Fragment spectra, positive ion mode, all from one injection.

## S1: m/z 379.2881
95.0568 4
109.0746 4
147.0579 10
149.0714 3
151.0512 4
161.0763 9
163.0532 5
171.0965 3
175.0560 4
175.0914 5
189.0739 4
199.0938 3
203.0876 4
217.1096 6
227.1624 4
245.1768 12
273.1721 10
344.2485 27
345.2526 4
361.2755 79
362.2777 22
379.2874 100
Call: Mass differences fit H2O to 361.2755, H2O + NH3 to 344.2485. Formula: undetermined. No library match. Observed at 255 s.

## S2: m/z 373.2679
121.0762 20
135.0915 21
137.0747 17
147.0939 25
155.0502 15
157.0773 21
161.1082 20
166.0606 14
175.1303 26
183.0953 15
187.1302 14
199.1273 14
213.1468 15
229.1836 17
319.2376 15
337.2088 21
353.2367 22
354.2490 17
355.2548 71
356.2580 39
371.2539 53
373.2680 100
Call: Mass differences fit H2O to 355.2548. Small ions: 135.0915 C8H11N2+, 121.0762 C7H9N2+. Formula: undetermined. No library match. Observed at 260 s.

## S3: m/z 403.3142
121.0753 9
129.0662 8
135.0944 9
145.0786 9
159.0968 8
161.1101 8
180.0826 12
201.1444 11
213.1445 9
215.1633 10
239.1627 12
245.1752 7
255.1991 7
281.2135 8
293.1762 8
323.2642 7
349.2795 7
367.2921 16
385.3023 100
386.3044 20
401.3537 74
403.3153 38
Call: Mass differences fit H2O to 385.3023, 2 H2O to 367.2921. Small ions: 121.0753 C7H9N2+. Formula: undetermined. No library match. Observed at 266 s.

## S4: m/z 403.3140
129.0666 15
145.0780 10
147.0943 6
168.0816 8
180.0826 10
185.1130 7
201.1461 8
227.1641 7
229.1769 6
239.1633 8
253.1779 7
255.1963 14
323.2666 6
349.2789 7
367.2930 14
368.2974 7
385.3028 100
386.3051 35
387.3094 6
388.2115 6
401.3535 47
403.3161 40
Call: Mass differences fit H2O to 385.3028. Small ions: 168.0816 C12H10N+. Formula: undetermined. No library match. Observed at 267 s.

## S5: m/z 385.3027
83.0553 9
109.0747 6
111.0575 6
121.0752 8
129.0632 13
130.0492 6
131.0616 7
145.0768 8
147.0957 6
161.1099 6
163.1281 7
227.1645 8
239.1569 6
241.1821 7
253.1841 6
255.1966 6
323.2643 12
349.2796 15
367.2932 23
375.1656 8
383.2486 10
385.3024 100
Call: Mass differences fit 2 H2O to 349.2796. Small ions: 130.0492 C5H8NO3+, 121.0752 C7H9N2+. Formula: undetermined. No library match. Observed at 267 s.

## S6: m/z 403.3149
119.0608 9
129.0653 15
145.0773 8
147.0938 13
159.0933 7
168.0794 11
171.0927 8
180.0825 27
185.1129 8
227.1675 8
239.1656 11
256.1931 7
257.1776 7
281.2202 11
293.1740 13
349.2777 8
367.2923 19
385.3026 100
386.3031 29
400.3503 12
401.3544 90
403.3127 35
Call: Mass differences fit H2O to 385.3026, 2 H2O to 367.2923. Small ions: 129.0653 C5H9N2O2+, 119.0608 C7H7N2+. Formula: undetermined. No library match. Observed at 268 s.

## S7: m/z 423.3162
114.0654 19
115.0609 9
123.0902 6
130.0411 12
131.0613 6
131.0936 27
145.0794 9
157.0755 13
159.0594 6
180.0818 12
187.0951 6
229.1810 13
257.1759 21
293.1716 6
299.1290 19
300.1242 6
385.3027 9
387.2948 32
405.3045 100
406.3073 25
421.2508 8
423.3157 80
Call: Mass differences fit H2O to 405.3045. Small ions: 157.0755 C10H9N2+, 114.0654 C4H8N3O+. Formula: undetermined. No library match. Observed at 268 s.

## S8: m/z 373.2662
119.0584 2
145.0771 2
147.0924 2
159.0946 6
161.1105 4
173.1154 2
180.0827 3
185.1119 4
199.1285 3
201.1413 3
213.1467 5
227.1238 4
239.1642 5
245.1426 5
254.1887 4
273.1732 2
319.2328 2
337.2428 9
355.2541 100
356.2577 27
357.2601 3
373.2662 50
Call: Mass differences fit H2O to 355.2541. Formula candidates: C18H37N4O2S+ 0.20. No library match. Observed at 272 s.

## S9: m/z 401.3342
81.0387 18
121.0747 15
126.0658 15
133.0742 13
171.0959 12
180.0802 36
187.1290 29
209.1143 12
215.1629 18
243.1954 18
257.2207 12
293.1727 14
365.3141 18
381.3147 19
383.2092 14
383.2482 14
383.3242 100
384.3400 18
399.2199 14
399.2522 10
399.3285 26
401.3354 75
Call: Small ions: 126.0658 C5H8N3O+. Formula: undetermined. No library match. Observed at 287 s.

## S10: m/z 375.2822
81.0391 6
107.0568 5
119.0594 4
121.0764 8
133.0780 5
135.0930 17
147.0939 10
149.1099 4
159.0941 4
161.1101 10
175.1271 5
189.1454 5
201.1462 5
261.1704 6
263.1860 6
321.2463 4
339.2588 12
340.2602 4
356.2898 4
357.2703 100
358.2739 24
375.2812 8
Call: Mass differences fit H2O to 357.2703, 2 H2O to 339.2588. Small ions: 121.0764 C7H9N2+. Formula: undetermined. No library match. Observed at 287 s.

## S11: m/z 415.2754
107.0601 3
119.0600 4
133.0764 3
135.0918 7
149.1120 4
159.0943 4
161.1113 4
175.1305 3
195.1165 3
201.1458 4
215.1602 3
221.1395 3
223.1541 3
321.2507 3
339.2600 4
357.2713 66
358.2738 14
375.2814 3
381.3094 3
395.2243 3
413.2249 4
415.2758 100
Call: Small ions: 135.0918 C8H11N2+, 133.0764 C8H9N2+, 119.0600 C7H7N2+, 107.0601 C6H7N2+. Formula: undetermined. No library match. Observed at 293 s.

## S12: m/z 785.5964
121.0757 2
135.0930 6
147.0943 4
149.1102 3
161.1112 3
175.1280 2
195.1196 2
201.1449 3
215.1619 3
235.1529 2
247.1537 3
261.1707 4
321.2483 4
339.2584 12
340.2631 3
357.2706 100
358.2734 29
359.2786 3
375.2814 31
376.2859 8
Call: Ion formula probably C48H81O8+. Some main peaks are unassigned, so the spectrum may be mixed. Observed at 294 s.

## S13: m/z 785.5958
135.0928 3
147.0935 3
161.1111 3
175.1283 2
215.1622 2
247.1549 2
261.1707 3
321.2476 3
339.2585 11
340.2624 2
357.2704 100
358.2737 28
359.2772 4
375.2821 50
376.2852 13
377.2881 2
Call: Ion formula probably C48H81O8+. Some main peaks are unassigned, so the spectrum may be mixed. Observed at 295 s.

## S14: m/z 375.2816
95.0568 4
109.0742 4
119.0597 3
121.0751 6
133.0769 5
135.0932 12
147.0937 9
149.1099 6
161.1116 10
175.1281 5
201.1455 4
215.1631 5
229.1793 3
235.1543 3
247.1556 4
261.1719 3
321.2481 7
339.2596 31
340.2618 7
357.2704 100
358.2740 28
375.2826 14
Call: Mass differences fit H2O to 357.2704, 2 H2O to 339.2596. Formula: undetermined. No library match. Observed at 295 s.

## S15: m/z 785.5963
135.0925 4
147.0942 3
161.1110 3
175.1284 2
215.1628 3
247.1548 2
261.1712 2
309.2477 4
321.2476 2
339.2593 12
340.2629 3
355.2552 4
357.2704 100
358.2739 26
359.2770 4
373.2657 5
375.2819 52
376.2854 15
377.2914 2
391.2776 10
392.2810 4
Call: Ion formula probably C48H81O8+. Some main peaks are unassigned, so the spectrum may be mixed. Observed at 295 s.

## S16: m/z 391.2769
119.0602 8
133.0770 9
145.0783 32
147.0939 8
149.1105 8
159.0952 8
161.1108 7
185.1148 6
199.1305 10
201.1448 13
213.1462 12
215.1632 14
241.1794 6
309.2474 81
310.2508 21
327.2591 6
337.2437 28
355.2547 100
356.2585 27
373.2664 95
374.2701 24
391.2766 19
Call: Mass differences fit 2 H2O to 355.2547, 3 H2O to 337.2437. Small ions: 119.0602 C7H7N2+. Formula: undetermined. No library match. Observed at 295 s.

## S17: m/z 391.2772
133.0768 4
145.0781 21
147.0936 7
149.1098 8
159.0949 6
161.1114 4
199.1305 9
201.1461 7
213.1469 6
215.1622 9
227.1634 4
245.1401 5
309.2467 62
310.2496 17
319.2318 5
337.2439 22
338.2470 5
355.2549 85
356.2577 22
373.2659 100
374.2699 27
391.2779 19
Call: Mass differences fit H2O to 373.2659, 2 H2O to 355.2549, 3 H2O to 337.2439. Formula: undetermined. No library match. Observed at 296 s.

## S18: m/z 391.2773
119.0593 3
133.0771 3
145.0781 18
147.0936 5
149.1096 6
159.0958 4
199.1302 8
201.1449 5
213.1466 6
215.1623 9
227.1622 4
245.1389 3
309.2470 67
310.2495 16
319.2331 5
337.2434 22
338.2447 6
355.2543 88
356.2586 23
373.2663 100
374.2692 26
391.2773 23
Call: Mass differences fit 2 H2O to 355.2543, 3 H2O to 337.2434. Formula: undetermined. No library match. Observed at 297 s.

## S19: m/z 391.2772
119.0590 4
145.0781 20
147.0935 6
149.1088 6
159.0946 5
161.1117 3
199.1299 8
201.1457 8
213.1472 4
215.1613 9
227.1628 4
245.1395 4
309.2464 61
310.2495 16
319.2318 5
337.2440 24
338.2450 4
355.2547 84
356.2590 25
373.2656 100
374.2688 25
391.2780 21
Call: Mass differences fit H2O to 373.2656, 2 H2O to 355.2547, 3 H2O to 337.2440. Formula: undetermined. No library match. Observed at 297 s.

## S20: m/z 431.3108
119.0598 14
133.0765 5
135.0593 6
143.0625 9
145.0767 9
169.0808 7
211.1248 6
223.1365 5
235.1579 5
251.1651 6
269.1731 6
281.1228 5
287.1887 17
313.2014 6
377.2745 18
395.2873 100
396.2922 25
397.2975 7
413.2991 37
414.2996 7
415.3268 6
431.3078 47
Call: Mass differences fit H2O to 413.2991, 2 H2O to 395.2873. Small ions: 133.0765 C8H9N2+, 119.0598 C7H7N2+. Formula: undetermined. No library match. Observed at 301 s.

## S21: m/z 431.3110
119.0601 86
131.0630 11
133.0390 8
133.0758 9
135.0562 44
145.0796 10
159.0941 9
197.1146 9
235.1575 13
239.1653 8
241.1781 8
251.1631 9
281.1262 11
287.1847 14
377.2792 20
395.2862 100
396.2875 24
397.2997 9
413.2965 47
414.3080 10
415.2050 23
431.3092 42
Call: Mass differences fit 2 H2O to 395.2862. Small ions: 133.0758 C8H9N2+, 119.0601 C7H7N2+. Formula: undetermined. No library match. Observed at 302 s.

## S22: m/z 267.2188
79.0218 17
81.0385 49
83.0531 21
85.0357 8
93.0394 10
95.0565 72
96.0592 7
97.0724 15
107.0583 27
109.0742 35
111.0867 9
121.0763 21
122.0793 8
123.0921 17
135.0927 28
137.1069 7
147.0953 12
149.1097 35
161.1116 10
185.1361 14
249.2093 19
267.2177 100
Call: Small ions: 137.1069 C8H13N2+, 123.0921 C7H11N2+, 121.0763 C7H9N2+. Formula: undetermined. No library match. Observed at 304 s.

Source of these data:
Sample origin: Homo sapiens
Mass spectrometer: maXis
Treatment: storage in 95% ethanol
Material: feces on swab
Study: 20200205 FecalKit LCMS Evaluation
Repository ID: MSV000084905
